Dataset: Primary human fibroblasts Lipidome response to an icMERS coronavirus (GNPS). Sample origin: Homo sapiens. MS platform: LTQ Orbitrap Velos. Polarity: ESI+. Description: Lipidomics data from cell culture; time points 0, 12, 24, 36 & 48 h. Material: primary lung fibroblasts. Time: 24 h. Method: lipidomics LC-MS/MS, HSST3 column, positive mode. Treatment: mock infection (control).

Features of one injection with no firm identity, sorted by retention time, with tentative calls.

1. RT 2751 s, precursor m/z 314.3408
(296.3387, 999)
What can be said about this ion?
Tentative composition C20H44NO+. A better scan would help confirm this.

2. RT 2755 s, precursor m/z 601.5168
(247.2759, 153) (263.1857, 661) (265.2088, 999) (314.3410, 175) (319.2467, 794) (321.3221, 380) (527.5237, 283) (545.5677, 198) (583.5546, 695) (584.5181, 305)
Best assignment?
Tentative composition C39H69O4+. A better scan would help confirm this. Much of the strong signal is not assigned to this ion.

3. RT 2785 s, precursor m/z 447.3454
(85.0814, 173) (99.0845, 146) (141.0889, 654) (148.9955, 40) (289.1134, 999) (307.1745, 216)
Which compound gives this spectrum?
Tentative composition C28H47O4+. Much of the strong signal is not assigned to this ion.

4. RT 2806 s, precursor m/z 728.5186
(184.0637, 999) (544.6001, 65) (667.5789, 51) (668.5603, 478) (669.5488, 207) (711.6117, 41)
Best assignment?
Tentative composition C40H75NO8P+. (p = 0.68)

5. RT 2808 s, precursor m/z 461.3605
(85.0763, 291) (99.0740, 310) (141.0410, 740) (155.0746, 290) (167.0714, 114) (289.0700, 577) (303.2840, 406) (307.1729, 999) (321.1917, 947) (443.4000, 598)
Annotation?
The ion is C29H49O4+. A better scan would help confirm this. Much of the strong signal is not assigned to this ion.

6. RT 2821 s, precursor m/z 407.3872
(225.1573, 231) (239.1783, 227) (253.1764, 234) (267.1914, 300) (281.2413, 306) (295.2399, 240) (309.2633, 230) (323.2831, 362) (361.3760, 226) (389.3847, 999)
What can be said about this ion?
The ion is C27H51O2+. A better scan would help confirm this. Much of the strong signal is not assigned to this ion.

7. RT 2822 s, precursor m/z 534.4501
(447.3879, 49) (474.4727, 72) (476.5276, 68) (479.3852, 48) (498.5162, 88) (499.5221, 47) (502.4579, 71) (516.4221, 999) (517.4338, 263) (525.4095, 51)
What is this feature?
Tentative composition C33H60NO4+. A better scan would help confirm this.

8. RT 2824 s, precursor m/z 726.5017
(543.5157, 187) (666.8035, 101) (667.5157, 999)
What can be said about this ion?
Tentative composition C38H74NNaO8P+. A better scan would help confirm this.

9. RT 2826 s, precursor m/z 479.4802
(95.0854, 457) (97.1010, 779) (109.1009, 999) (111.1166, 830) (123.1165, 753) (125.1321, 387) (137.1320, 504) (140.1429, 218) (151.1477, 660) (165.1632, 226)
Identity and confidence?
Tentative composition C32H63O2+. A better scan would help confirm this. (p = 0.83).
Peaks:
165.1632 C12H21+
151.1477 C11H19+
137.1320 C10H17+
125.1321 C9H17+
123.1165 C9H15+
111.1166 C8H15+
109.1009 C8H13+
97.1010 C7H13+
95.0854 C7H11+

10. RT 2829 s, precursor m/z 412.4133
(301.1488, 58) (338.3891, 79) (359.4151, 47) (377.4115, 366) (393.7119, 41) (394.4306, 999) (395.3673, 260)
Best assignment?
The ion is C26H54NO2+. A better scan would help confirm this. Much of the strong signal is not assigned to this ion.

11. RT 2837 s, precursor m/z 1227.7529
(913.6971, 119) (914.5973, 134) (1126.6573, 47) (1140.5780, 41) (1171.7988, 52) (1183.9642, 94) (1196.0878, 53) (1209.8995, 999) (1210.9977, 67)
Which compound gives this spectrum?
Tentative composition C60H111N2O23+. This ion alone may not settle the call. Much of the strong signal is not assigned to this ion.

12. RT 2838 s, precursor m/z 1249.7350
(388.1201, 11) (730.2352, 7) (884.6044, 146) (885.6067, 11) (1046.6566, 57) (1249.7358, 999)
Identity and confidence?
[M+Na]+ of C60H110N2O23; a weak lead is CCCCCCCCCCCCCC=CC(O)C(COC1OC(CO)C(OC2OC(CO)C(OC3OC(CO)C(O)C(O)C3NC(C)=O)C(OC3OC(CO)C(O)C(O)C3O)C2O)C(O)C1O)NC(=O)CCCCCCCCCCCCCCC or something close to it. Class: Sphingolipids. (p = 0.52).
Peaks:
1249.7358 C60H110N2NaO23+ precursor
1046.6566 C52H97NNaO18+
388.1201 C14H23NNaO10+

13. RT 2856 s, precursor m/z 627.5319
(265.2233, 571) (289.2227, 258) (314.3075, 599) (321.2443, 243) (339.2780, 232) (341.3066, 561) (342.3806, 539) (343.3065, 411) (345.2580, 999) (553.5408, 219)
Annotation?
The ion is C41H71O4+. A better scan would help confirm this. Much of the strong signal is not assigned to this ion.

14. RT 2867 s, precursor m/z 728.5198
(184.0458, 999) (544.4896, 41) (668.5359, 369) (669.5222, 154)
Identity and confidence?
Tentative composition C40H75NO8P+. A better scan would help confirm this.

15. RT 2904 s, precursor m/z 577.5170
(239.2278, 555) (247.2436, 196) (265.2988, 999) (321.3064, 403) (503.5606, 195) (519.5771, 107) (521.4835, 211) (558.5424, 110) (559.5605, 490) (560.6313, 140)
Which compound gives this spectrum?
The ion is C37H69O4+. A better scan would help confirm this. Much of the strong signal is not assigned to this ion.

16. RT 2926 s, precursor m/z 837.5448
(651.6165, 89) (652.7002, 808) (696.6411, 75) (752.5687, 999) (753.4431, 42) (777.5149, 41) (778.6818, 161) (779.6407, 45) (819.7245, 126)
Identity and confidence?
Tentative composition C43H82O13P+. This ion alone may not settle the call. Much of the strong signal is not assigned to this ion.

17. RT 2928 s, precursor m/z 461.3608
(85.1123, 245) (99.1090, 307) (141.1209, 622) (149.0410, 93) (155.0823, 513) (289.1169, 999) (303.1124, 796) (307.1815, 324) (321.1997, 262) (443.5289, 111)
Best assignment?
The ion is C29H49O4+. A better scan would help confirm this. Much of the strong signal is not assigned to this ion.

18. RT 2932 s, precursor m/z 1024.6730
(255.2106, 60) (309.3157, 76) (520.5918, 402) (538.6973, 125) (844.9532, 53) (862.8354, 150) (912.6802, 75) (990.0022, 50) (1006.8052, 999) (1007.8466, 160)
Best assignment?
Tentative composition C52H98NO18+. This ion alone may not settle the call. Much of the strong signal is not assigned to this ion.

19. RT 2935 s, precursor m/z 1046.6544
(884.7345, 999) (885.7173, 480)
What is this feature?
Tentative composition C52H97NNaO18+. A better scan would help confirm this.

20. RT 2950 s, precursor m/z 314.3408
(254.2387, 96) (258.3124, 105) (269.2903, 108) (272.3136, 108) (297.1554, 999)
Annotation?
Tentative composition C20H44NO+.

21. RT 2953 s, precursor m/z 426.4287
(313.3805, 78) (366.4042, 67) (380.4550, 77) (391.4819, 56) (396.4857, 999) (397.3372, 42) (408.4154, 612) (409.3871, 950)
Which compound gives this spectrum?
Tentative composition C27H56NO2+. Much of the strong signal is not assigned to this ion.

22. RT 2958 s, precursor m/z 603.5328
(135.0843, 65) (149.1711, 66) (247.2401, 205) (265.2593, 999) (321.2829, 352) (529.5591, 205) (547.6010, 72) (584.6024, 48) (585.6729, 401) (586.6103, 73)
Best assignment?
Tentative composition C39H71O4+. Much of the strong signal is not assigned to this ion.

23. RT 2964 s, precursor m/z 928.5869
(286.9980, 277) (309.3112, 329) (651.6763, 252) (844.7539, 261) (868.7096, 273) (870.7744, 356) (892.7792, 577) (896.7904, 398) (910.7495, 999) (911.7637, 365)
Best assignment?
Tentative composition C49H87NO13P+. Much of the strong signal is not assigned to this ion.

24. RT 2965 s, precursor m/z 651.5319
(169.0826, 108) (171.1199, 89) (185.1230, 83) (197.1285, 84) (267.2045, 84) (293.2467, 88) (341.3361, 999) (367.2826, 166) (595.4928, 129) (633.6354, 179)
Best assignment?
The ion is C43H71O4+. A better scan would help confirm this. Much of the strong signal is not assigned to this ion.

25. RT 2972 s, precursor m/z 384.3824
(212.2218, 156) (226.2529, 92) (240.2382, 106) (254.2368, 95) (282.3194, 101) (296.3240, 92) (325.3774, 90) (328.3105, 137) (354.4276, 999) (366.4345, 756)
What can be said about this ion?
The ion is C24H50NO2+.

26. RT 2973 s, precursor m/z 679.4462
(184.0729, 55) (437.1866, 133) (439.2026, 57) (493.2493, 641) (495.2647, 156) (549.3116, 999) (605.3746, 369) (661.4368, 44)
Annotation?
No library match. Tentative formulas, best first: C42H64O5P+ (score 0.42, explains 98%); C32H63N4O11+ (score 0.09, explains 100%).

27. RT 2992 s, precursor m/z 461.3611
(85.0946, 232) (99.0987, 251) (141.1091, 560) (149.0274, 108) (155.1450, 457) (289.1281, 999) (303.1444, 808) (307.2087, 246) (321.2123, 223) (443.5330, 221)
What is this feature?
The ion is C29H49O4+. A better scan would help confirm this. Much of the strong signal is not assigned to this ion.

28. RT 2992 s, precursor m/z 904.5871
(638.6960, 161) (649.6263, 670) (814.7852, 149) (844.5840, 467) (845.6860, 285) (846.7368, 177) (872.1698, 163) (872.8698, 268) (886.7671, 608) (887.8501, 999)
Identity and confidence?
Tentative composition C47H87NO13P+. Much of the strong signal is not assigned to this ion.

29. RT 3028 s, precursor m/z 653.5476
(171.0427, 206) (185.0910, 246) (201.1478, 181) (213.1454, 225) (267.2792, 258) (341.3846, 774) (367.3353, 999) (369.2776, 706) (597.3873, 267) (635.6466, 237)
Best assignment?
The ion is C43H73O4+. A better scan would help confirm this. Much of the strong signal is not assigned to this ion.

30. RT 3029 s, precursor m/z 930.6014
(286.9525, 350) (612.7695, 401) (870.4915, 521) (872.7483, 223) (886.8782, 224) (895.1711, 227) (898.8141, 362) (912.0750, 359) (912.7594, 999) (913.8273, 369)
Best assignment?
Tentative composition C49H89NO13P+. This ion alone may not settle the call. Much of the strong signal is not assigned to this ion.

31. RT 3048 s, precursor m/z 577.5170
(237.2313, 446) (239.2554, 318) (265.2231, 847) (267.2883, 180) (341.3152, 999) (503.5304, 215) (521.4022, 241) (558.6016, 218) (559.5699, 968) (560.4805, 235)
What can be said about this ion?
The ion is C37H69O4+. A better scan would help confirm this. Much of the strong signal is not assigned to this ion.

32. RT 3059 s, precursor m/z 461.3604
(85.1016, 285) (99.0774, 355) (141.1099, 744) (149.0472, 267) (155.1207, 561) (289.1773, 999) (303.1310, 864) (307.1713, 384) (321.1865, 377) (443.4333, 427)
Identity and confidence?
The ion is C29H49O4+. A better scan would help confirm this. Much of the strong signal is not assigned to this ion.

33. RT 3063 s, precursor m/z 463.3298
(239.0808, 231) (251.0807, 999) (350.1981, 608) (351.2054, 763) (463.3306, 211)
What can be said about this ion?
[M+H]+ of C30H42N2O2; a weak lead is 1,4-bis(octylamino)anthracene-9,10-dione, CCCCCCCCNc1ccc(NCCCCCCCC)c2c1C(=O)c1ccccc1C2=O or something close to it. Class: Anthracenes. (p = 0.53).
Peaks:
463.3306 C30H43N2O2+ precursor
351.2054 C22H27N2O2+ loss of C8H16
350.1981 C22H26N2O2+•
251.0807 C15H11N2O2+
239.0808 C14H11N2O2+
Possible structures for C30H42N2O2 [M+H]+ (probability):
1,4-bis(octylamino)anthracene-9,10-dione, CCCCCCCCNc1ccc(NCCCCCCCC)c2c1C(=O)c1ccccc1C2=O 0.20
1,4-bis(2-ethylhexylamino)anthracene-9,10-dione, CCCCC(CC)CNc1ccc(NCC(CC)CCCC)c2c1C(=O)c1ccccc1C2=O 0.20
not listed 0.60

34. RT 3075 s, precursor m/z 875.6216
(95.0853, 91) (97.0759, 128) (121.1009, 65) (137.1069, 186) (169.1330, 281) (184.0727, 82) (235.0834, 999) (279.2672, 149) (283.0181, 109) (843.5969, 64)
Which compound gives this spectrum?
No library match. Formula: undetermined. Small ions: 137.1069 C8H13N2+, 121.1009 C9H13+, 97.0759 C5H9N2+, 95.0853 C7H11+.
